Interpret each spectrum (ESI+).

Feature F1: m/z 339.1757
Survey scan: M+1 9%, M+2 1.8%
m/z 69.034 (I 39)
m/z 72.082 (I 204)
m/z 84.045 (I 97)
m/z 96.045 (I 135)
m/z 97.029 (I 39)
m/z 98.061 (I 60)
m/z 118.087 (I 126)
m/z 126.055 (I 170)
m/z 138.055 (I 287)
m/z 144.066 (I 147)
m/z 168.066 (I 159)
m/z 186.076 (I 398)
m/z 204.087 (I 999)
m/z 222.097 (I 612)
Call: By mass alone: 168.066 C8H10NO3+, 144.066 C6H10NO3+, 138.055 C7H8NO2+, 126.055 C6H8NO2+, 118.087 C5H12NO2+, 98.061 C5H8NO+, 96.045 C5H6NO+, 84.045 C4H6NO+, 72.082 C4H10N+. Tentative formulas, best first: C13H27N2O8+ (score 0.46, explains 88%). Retention 9.2 min.

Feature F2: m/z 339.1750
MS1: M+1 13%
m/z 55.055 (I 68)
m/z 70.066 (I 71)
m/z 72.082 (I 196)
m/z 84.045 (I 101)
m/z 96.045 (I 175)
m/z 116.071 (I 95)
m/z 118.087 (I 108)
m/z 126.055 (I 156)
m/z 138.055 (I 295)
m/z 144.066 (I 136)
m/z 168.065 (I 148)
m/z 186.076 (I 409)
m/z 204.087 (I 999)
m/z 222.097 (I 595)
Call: By mass alone: 144.066 C6H10NO3+, 126.055 C6H8NO2+, 118.087 C5H12NO2+, 116.071 C5H10NO2+, 96.045 C5H6NO+, 84.045 C4H6NO+, 72.082 C4H10N+. Tentative formulas, best first: C13H27N2O8+ (score 0.24, explains 86%). Retention 9.3 min.

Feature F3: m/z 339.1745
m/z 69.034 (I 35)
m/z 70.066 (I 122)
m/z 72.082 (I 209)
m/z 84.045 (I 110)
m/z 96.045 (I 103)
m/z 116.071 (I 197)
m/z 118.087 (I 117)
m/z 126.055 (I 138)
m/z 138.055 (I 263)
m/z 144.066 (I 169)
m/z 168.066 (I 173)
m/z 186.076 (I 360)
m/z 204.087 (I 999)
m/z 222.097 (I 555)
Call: By mass alone: 168.066 C8H10NO3+, 144.066 C6H10NO3+, 138.055 C7H8NO2+, 126.055 C6H8NO2+, 118.087 C5H12NO2+, 116.071 C5H10NO2+, 96.045 C5H6NO+, 72.082 C4H10N+. Retention 9.3 min.

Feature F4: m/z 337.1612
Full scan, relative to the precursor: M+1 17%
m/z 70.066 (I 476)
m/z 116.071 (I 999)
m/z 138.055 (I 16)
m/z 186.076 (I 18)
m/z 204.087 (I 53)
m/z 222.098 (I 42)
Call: Ion formula probably C13H25N2O8+. Estimated probability 0.60. Retention 9.4 min.
Peak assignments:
  70.066 C4H8N+
  116.071 C5H10NO2+
  204.087 C8H14NO5+
  222.098 C8H16NO6+
Ranked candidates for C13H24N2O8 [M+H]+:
  0.43 CC(=O)NC1C(O)OC(CO)C(O)C1OC(C)CNCC(=O)O
  0.57 other

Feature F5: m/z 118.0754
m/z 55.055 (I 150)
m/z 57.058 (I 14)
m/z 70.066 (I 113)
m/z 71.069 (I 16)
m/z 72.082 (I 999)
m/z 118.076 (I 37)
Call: By mass alone: 72.082 C4H10N+, 70.066 C4H8N+. The spectrum may be mixed. Retention 9.4 min.

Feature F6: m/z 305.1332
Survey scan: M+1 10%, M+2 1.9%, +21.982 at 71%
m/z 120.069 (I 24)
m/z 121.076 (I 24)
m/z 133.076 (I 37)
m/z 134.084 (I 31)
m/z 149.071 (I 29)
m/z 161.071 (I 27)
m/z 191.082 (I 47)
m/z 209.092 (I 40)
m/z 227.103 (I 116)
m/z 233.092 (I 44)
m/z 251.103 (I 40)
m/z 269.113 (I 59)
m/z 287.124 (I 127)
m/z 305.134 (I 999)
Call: [M+H]+ of C12H20N2O7; probably Deoxyfructosazine, OCC(O)C(O)Cc1cnc(C(O)C(O)C(O)CO)cn1 or a near isomer. Likely class: Diazines. Estimated probability 0.78. Retention 9.4 min.
Peak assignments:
  120.069 C7H8N2+•
  121.076 C7H9N2+
  133.076 C8H9N2+
  134.084 C8H10N2+•
  149.071 C8H9N2O+
  161.071 C9H9N2O+
  191.082 C10H11N2O2+
  209.092 C10H13N2O3+ (loss of C2H8O4)
  227.103 C10H15N2O4+ (loss of C2H6O3)
  233.092 C12H13N2O3+ (loss of H8O4)
  251.103 C12H15N2O4+ (loss of 3 H2O)
  269.113 C12H17N2O5+ (loss of 2 H2O)
  287.124 C12H19N2O6+ (loss of H2O)
  305.134 C12H21N2O7+ (precursor)
Ranked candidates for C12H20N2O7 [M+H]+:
  0.21 Deoxyfructosazine, OCC(O)C(O)Cc1cnc(C(O)C(O)C(O)CO)cn1
  0.14 OCC(O)C(O)Cc1cncc(C(O)C(O)C(O)CO)n1
  0.65 other

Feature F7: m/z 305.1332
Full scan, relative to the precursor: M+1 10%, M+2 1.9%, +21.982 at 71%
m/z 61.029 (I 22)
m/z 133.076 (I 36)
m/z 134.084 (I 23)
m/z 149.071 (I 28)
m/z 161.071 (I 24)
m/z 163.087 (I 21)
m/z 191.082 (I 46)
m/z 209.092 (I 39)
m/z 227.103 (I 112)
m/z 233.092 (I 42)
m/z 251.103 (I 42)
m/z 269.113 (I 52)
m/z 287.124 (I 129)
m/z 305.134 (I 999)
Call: [M+H]+ of C12H20N2O7; probably Deoxyfructosazine, OCC(O)C(O)Cc1cnc(C(O)C(O)C(O)CO)cn1 or a near isomer. Estimated probability 0.78. Retention 9.4 min.
Peak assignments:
  61.029 C2H5O2+
  133.076 C8H9N2+
  134.084 C8H10N2+•
  149.071 C8H9N2O+
  161.071 C9H9N2O+
  163.087 C9H11N2O+
  191.082 C10H11N2O2+
  209.092 C10H13N2O3+ (loss of C2H8O4)
  227.103 C10H15N2O4+ (loss of C2H6O3)
  233.092 C12H13N2O3+ (loss of H8O4)
  251.103 C12H15N2O4+ (loss of 3 H2O)
  269.113 C12H17N2O5+ (loss of 2 H2O)
  287.124 C12H19N2O6+ (loss of H2O)
  305.134 C12H21N2O7+ (precursor)
Ranked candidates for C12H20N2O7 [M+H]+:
  0.21 Deoxyfructosazine, OCC(O)C(O)Cc1cnc(C(O)C(O)C(O)CO)cn1
  0.14 OCC(O)C(O)Cc1cncc(C(O)C(O)C(O)CO)n1
  0.65 other

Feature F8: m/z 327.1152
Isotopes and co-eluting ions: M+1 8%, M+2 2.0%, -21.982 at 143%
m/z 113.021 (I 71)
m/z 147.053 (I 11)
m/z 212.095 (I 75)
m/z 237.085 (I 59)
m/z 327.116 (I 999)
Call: Ion formula C12H20N2NaO7+; adduct and structure open. This ion alone may not settle the call. Estimated probability 0.96. Retention 9.4 min.
Peak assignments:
  113.021 C3H6NaO3+
  147.053 C6H8N2NaO+
  237.085 C9H14N2NaO4+ (loss of C3H6O3)
  327.116 C12H20N2NaO7+ (precursor)

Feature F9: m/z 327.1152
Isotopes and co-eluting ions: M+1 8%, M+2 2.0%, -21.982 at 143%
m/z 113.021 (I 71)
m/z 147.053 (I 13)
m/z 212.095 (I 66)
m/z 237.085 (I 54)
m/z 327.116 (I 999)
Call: [M+Na]+ of C12H20N2O7; probably Deoxyfructosazine, OCC(O)C(O)Cc1cnc(C(O)C(O)C(O)CO)cn1 or a near isomer. This ion alone may not settle the call. Estimated probability 0.73. Retention 9.4 min.
Peak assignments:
  113.021 C3H6NaO3+
  147.053 C6H8N2NaO+
  237.085 C9H14N2NaO4+ (loss of C3H6O3)
  327.116 C12H20N2NaO7+ (precursor)

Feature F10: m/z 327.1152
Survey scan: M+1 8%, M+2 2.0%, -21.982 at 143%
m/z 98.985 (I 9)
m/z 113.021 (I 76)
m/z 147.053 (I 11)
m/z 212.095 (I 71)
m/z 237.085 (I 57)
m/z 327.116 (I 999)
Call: [M+Na]+ of C12H20N2O7; probably Deoxyfructosazine, OCC(O)C(O)Cc1cnc(C(O)C(O)C(O)CO)cn1 or a near isomer. This ion alone may not settle the call. Estimated probability 0.72. Retention 9.5 min.
Peak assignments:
  113.021 C3H6NaO3+
  147.053 C6H8N2NaO+
  237.085 C9H14N2NaO4+ (loss of C3H6O3)
  327.116 C12H20N2NaO7+ (precursor)

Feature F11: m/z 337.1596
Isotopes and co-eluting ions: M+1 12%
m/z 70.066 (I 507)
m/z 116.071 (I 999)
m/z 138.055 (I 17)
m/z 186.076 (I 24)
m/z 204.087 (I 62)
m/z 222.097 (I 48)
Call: Ion formula probably C13H25N2O8+. Estimated probability 0.60. Retention 9.5 min.
Peak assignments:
  70.066 C4H8N+
  116.071 C5H10NO2+
  204.087 C8H14NO5+
  222.097 C8H16NO6+
Ranked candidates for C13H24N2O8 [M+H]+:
  0.43 CC(=O)NC1C(O)OC(CO)C(O)C1OC(C)CNCC(=O)O
  0.57 other

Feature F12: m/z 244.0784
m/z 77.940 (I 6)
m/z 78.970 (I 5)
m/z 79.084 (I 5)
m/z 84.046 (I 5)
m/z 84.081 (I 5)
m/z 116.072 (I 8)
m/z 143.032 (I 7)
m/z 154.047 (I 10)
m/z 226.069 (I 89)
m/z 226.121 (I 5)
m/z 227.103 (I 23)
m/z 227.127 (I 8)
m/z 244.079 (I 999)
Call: Ion C8H15NNaO6+, likely [M+Na]+ of C8H15NO6; structure open. This ion alone may not settle the call. Estimated probability 0.88. The spectrum may be mixed. Retention 9.5 min.
Peak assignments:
  84.081 C5H10N+
  143.032 C4H8NaO4+
  154.047 C5H9NNaO3+ (loss of C3H6O3)
  226.069 C8H13NNaO5+ (loss of H2O)
  244.079 C8H15NNaO6+ (precursor)

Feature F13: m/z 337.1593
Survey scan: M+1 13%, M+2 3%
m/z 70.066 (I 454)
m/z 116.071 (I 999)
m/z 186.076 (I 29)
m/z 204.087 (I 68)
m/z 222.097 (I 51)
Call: Ion formula probably C13H25N2O8+. Estimated probability 0.60. Retention 9.5 min.
Peak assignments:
  70.066 C4H8N+
  116.071 C5H10NO2+
  204.087 C8H14NO5+
  222.097 C8H16NO6+
Ranked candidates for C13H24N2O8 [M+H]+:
  0.43 CC(=O)NC1C(O)OC(CO)C(O)C1OC(C)CNCC(=O)O
  0.57 other

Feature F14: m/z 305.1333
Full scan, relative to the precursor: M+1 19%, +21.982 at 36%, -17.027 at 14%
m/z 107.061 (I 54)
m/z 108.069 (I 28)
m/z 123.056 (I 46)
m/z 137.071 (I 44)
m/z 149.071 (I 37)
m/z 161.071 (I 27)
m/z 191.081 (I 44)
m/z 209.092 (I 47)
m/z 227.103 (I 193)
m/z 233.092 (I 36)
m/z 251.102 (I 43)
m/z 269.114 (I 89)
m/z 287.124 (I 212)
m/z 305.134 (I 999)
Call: [M+H]+ of C12H20N2O7; probably Deoxyfructosazine, OCC(O)C(O)Cc1cnc(C(O)C(O)C(O)CO)cn1 or a near isomer. Estimated probability 0.78. Retention 10.1 min.
Peak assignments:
  107.061 C6H7N2+
  108.069 C6H8N2+•
  123.056 C6H7N2O+
  137.071 C7H9N2O+
  149.071 C8H9N2O+
  161.071 C9H9N2O+
  191.081 C10H11N2O2+
  209.092 C10H13N2O3+ (loss of C2H8O4)
  227.103 C10H15N2O4+ (loss of C2H6O3)
  233.092 C12H13N2O3+ (loss of H8O4)
  269.114 C12H17N2O5+ (loss of 2 H2O)
  287.124 C12H19N2O6+ (loss of H2O)
  305.134 C12H21N2O7+ (precursor)
Ranked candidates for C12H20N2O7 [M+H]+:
  0.21 Deoxyfructosazine, OCC(O)C(O)Cc1cnc(C(O)C(O)C(O)CO)cn1
  0.14 OCC(O)C(O)Cc1cncc(C(O)C(O)C(O)CO)n1
  0.65 other

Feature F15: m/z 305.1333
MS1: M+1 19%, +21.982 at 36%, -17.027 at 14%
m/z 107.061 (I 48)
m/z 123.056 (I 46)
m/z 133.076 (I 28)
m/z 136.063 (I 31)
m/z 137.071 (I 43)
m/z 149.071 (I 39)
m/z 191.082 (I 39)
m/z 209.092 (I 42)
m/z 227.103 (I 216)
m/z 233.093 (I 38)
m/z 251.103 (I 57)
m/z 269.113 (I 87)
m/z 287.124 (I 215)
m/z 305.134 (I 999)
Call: [M+H]+ of C12H20N2O7; probably Deoxyfructosazine, OCC(O)C(O)Cc1cnc(C(O)C(O)C(O)CO)cn1 or a near isomer. Likely class: Diazines. Estimated probability 0.78. Retention 10.1 min.
Peak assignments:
  107.061 C6H7N2+
  123.056 C6H7N2O+
  133.076 C8H9N2+
  136.063 C7H8N2O+•
  137.071 C7H9N2O+
  149.071 C8H9N2O+
  191.082 C10H11N2O2+
  209.092 C10H13N2O3+ (loss of C2H8O4)
  227.103 C10H15N2O4+ (loss of C2H6O3)
  233.093 C12H13N2O3+ (loss of H8O4)
  251.103 C12H15N2O4+ (loss of 3 H2O)
  269.113 C12H17N2O5+ (loss of 2 H2O)
  287.124 C12H19N2O6+ (loss of H2O)
  305.134 C12H21N2O7+ (precursor)
Ranked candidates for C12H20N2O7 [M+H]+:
  0.21 Deoxyfructosazine, OCC(O)C(O)Cc1cnc(C(O)C(O)C(O)CO)cn1
  0.14 OCC(O)C(O)Cc1cncc(C(O)C(O)C(O)CO)n1
  0.65 other

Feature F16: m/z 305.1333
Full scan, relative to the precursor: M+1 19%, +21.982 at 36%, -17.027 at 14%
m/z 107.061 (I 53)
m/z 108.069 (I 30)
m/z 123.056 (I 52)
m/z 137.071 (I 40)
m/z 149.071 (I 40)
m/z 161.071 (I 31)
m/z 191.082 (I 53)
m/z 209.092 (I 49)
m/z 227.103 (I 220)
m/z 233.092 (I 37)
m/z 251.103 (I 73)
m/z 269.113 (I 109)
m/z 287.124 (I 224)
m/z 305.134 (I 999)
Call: [M+H]+ of C12H20N2O7; probably Deoxyfructosazine, OCC(O)C(O)Cc1cnc(C(O)C(O)C(O)CO)cn1 or a near isomer. Likely class: Diazines. Estimated probability 0.78. Retention 10.1 min.
Peak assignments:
  107.061 C6H7N2+
  108.069 C6H8N2+•
  123.056 C6H7N2O+
  137.071 C7H9N2O+
  149.071 C8H9N2O+
  161.071 C9H9N2O+
  191.082 C10H11N2O2+
  209.092 C10H13N2O3+ (loss of C2H8O4)
  227.103 C10H15N2O4+ (loss of C2H6O3)
  233.092 C12H13N2O3+ (loss of H8O4)
  251.103 C12H15N2O4+ (loss of 3 H2O)
  269.113 C12H17N2O5+ (loss of 2 H2O)
  287.124 C12H19N2O6+ (loss of H2O)
  305.134 C12H21N2O7+ (precursor)
Ranked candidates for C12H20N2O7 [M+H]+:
  0.21 Deoxyfructosazine, OCC(O)C(O)Cc1cnc(C(O)C(O)C(O)CO)cn1
  0.14 OCC(O)C(O)Cc1cncc(C(O)C(O)C(O)CO)n1
  0.65 other

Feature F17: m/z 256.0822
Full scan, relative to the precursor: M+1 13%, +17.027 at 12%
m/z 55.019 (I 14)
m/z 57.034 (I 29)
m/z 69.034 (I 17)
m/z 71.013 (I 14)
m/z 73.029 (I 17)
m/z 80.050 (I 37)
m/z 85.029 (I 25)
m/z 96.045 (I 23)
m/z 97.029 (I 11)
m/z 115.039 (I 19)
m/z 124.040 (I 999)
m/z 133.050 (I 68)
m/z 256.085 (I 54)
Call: Likely ribosylnicotinic acid, O=C([O-])c1ccc[n+](C2OC(CO)C(O)C2O)c1 (C11H14NO6, [M]+). Estimated probability 0.83. Retention 10.1 min.
Peak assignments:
  124.040 C6H6NO2+ (*[n+]1cccc(C(=O)[O-])c1)
  133.050 C5H9O4+ (*C1OC(CO)C(O)C1O)
  256.085 C11H14NO6+ (precursor)
Ranked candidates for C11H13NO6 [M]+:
  0.83 ribosylnicotinic acid, O=C([O-])c1ccc[n+](C2OC(CO)C(O)C2O)c1
  0.17 other

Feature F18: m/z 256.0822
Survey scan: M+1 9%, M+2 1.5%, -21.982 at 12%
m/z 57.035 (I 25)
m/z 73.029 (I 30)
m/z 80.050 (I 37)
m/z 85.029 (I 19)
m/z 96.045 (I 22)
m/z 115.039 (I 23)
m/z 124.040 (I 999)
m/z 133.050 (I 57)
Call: Likely ribosylnicotinic acid, O=C([O-])c1ccc[n+](C2OC(CO)C(O)C2O)c1 (C11H14NO6, [M]+). Estimated probability 0.83. Retention 10.3 min.
Peak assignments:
  124.040 C6H6NO2+ (*[n+]1cccc(C(=O)[O-])c1)
  133.050 C5H9O4+ (*C1OC(CO)C(O)C1O)
Ranked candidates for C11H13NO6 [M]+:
  0.83 ribosylnicotinic acid, O=C([O-])c1ccc[n+](C2OC(CO)C(O)C2O)c1
  0.17 other

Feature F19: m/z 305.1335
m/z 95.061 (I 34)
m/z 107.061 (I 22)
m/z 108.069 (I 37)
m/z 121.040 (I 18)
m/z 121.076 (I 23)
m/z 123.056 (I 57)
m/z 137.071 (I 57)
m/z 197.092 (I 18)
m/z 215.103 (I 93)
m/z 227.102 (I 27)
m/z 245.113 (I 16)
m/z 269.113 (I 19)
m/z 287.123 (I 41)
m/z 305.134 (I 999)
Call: Ion formula probably C12H21N2O7+. Estimated probability 0.54. The spectrum may be mixed. Retention 10.4 min.
Peak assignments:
  95.061 C5H7N2+
  107.061 C6H7N2+
  108.069 C6H8N2+•
  121.040 C6H5N2O+
  121.076 C7H9N2+
  123.056 C6H7N2O+
  137.071 C7H9N2O+
  197.092 C9H13N2O3+
  215.103 C9H15N2O4+ (loss of C3H6O3)
  227.102 C10H15N2O4+ (loss of C2H6O3)
  245.113 C10H17N2O5+ (loss of C2H4O2)
  269.113 C12H17N2O5+ (loss of 2 H2O)
  287.123 C12H19N2O6+ (loss of H2O)
  305.134 C12H21N2O7+ (precursor)
Ranked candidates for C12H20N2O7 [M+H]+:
  0.22 Deoxyfructosazine, OCC(O)C(O)Cc1cnc(C(O)C(O)C(O)CO)cn1
  0.20 OCC(O)C(O)Cc1cncc(C(O)C(O)C(O)CO)n1
  0.58 other

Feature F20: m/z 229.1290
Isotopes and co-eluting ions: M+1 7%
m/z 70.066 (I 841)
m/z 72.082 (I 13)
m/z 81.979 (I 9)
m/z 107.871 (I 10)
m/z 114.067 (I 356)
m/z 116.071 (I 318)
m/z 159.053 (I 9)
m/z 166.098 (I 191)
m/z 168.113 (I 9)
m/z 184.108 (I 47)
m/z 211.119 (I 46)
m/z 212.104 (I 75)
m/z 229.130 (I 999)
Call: Likely CC1NC(=NCCCC(N)C(=O)O)N=C1O (C9H16N4O3, [M+H]+). Likely class: Carboxylic acids and derivatives. Estimated probability 0.89. Retention 11.2 min.
Peak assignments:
  70.066 C4H8N+
  114.067 C4H8N3O+ (*N=C1N=C(O)C(C)N1)
  116.071 C5H10NO2+ (*CCCC(N)C(=O)O)
  166.098 C8H12N3O+ (loss of CH5NO2)
  184.108 C8H14N3O2+ (loss of CH3NO)
  211.119 C9H15N4O2+ (loss of H2O)
  212.104 C9H14N3O3+ (loss of NH3)
  229.130 C9H17N4O3+ (precursor)
Ranked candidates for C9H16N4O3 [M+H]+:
  0.89 CC1NC(=NCCCC(N)C(=O)O)N=C1O
  0.11 other

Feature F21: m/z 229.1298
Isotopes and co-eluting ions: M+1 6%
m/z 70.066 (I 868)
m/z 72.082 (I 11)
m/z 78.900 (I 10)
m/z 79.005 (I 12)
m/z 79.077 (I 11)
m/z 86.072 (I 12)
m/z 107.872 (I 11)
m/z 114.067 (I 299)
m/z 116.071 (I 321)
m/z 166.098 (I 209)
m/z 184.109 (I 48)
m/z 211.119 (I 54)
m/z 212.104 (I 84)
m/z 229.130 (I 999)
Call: Likely CC1NC(=NCCCC(N)C(=O)O)N=C1O (C9H16N4O3, [M+H]+). Estimated probability 0.89. Retention 11.3 min.
Peak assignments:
  70.066 C4H8N+
  114.067 C4H8N3O+ (*N=C1N=C(O)C(C)N1)
  116.071 C5H10NO2+ (*CCCC(N)C(=O)O)
  166.098 C8H12N3O+ (loss of CH5NO2)
  211.119 C9H15N4O2+ (loss of H2O)
  212.104 C9H14N3O3+ (loss of NH3)
  229.130 C9H17N4O3+ (precursor)
Ranked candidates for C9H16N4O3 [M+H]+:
  0.89 CC1NC(=NCCCC(N)C(=O)O)N=C1O
  0.11 other

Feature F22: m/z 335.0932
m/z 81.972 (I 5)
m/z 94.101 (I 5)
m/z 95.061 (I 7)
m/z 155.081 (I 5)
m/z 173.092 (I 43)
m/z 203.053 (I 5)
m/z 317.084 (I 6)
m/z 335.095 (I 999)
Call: By mass alone: 95.061 C5H7N2+. The spectrum may be mixed. Retention 11.4 min.

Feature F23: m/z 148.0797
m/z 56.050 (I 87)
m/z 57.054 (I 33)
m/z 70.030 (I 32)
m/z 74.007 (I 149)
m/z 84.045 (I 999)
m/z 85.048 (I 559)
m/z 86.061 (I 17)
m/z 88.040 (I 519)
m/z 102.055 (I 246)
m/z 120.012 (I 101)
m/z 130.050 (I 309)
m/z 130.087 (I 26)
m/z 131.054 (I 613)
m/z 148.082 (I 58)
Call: Likely Glutamine, NC(=O)CCC(N)C(=O)O (C5H10N2O3, [M+H]+). The selected precursor is its M+1 isotope peak. Estimated probability 0.87. The spectrum may be mixed. Retention 11.5 min.

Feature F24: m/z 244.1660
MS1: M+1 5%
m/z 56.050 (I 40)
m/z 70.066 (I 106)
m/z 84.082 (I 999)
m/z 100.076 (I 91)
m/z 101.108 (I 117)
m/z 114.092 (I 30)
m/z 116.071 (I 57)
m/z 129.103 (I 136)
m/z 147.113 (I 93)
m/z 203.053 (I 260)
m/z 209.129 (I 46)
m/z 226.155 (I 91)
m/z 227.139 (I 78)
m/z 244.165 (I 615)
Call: Tentatively Lysylproline, NCCCCC(N)C(=O)N1CCCC1C(=O)O or a related isomer (C11H21N3O3, [M+H]+). Estimated probability 0.65. Retention 11.5 min.
Peak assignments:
  56.050 C3H6N+
  70.066 C4H8N+
  84.082 C5H10N+
  100.076 C5H10NO+
  101.108 C5H13N2+
  116.071 C5H10NO2+
  129.103 C6H13N2O+
  147.113 C6H15N2O2+ (loss of C5H7NO)
  209.129 C11H17N2O2+ (loss of H2O + NH3)
  226.155 C11H20N3O2+ (loss of H2O)
  227.139 C11H19N2O3+ (loss of NH3)
  244.165 C11H22N3O3+ (precursor)
Ranked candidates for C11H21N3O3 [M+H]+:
  0.65 Lysylproline, NCCCCC(N)C(=O)N1CCCC1C(=O)O
  0.35 other

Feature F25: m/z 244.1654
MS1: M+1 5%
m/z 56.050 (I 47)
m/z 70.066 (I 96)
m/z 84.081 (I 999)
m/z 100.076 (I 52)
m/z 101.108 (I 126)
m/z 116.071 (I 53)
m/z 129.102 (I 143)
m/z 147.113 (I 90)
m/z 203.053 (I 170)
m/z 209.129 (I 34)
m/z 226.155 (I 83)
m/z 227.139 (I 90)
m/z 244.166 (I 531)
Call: Tentatively Lysylproline, NCCCCC(N)C(=O)N1CCCC1C(=O)O or a related isomer (C11H21N3O3, [M+H]+). Estimated probability 0.65. Retention 11.6 min.
Peak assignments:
  56.050 C3H6N+
  70.066 C4H8N+
  84.081 C5H10N+
  100.076 C5H10NO+
  101.108 C5H13N2+
  116.071 C5H10NO2+
  129.102 C6H13N2O+
  147.113 C6H15N2O2+ (loss of C5H7NO)
  226.155 C11H20N3O2+ (loss of H2O)
  227.139 C11H19N2O3+ (loss of NH3)
  244.166 C11H22N3O3+ (precursor)
Ranked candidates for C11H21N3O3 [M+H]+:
  0.65 Lysylproline, NCCCCC(N)C(=O)N1CCCC1C(=O)O
  0.35 other

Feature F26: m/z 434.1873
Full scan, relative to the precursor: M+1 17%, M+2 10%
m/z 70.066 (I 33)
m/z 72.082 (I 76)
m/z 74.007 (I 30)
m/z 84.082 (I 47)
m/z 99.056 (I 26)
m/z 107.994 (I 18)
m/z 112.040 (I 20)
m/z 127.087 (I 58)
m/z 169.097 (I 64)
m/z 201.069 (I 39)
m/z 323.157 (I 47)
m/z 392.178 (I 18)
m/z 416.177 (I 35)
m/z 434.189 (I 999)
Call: Ion C17H32N5O4S2+, likely [M+H]+ of C17H31N5O4S2; structure open. Estimated probability 0.83. Retention 11.8 min.
Peak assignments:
  70.066 C4H8N+
  72.082 C4H10N+
  74.007 C2H4NS+
  84.082 C5H10N+
  99.056 C4H7N2O+
  107.994 C2H6NS2+
  112.040 C5H6NO2+
  127.087 C6H11N2O+
  169.097 C8H13N2O2+
  323.157 C12H27N4O2S2+
  392.178 C15H30N5O3S2+ (loss of C2H2O)
  434.189 C17H32N5O4S2+ (precursor)

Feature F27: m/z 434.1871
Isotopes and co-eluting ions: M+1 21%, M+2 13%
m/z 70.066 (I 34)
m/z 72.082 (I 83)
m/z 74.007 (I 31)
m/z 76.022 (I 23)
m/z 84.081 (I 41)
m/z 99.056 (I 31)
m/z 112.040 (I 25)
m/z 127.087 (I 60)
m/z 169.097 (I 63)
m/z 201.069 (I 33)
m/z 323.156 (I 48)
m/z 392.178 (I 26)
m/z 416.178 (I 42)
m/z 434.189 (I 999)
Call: Ion C17H32N5O4S2+, likely [M+H]+ of C17H31N5O4S2; structure open. Estimated probability 0.83. Retention 11.9 min.
Peak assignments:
  70.066 C4H8N+
  72.082 C4H10N+
  74.007 C2H4NS+
  76.022 C2H6NS+
  84.081 C5H10N+
  99.056 C4H7N2O+
  112.040 C5H6NO2+
  127.087 C6H11N2O+
  169.097 C8H13N2O2+
  201.069 C8H13N2O2S+
  392.178 C15H30N5O3S2+ (loss of C2H2O)
  416.178 C17H30N5O3S2+ (loss of H2O)
  434.189 C17H32N5O4S2+ (precursor)

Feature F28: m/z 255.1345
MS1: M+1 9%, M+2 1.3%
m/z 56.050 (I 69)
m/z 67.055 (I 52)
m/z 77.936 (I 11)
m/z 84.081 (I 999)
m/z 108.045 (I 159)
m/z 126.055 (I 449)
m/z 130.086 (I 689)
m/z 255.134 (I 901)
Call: Ion C12H19N2O4+, likely [M+H]+ of C12H18N2O4; structure open. Estimated probability 0.73. Retention 12.1 min.
Peak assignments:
  56.050 C3H6N+
  67.055 C5H7+
  84.081 C5H10N+
  108.045 C6H6NO+
  126.055 C6H8NO2+
  130.086 C6H12NO2+
  255.134 C12H19N2O4+ (precursor)
Ranked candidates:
  0.12 NC(CCCC[n+]1cc(O)cc(CO)c1)C(=O)O as [M]+
  0.10 Pyridosine, Cc1cc(=O)c(O)cn1CCCCC(N)C(=O)O as [M+H]+
  0.04 Cc1c(O)c(=O)ccn1CCCCC(N)C(=O)O as [M+H]+
  0.74 other

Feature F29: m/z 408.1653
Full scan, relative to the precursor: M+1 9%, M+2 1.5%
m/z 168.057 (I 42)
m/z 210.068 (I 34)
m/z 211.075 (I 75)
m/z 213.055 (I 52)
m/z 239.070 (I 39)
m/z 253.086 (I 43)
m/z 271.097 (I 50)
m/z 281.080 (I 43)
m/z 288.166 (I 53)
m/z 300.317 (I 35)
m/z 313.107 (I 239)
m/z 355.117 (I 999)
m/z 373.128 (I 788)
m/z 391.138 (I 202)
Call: Ion C20H26NO8+, likely [M+NH4]+ of C20H22O8; structure open. Estimated probability 0.76. Retention 13.0 min.
Peak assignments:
  211.075 C14H11O2+
  213.055 C13H9O3+
  271.097 C16H15O4+
  281.080 C17H13O4+
  313.107 C18H17O5+ (loss of C2H9NO3)
  355.117 C20H19O6+ (loss of 2 H2O + NH3)
  373.128 C20H21O7+ (loss of H2O + NH3)
  391.138 C20H23O8+ (loss of NH3)
Ranked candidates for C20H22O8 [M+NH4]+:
  0.45 COc1cc(CCC(=O)O)cc(-c2cc(CCC(=O)O)cc(OC)c2O)c1O
  0.05 COc1ccc(-c2c(C(=O)O)cc(OC)c(OC)c2OC)c(CCC(=O)O)c1
  0.50 other

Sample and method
Species: Homo sapiens
Instrument: Thermo Q Exactive HF hybrid Orbitrap
Clinical group: peanut allergic
Material: feces
Sample metadata: chromatography: HILIC; SeQuant ZIC-pHILIC (150 x 2.1 mm,5um); allergic infant: Allergic 8 yrs
Study: Stool global metabolite levels in peanut allergy (Part 2)
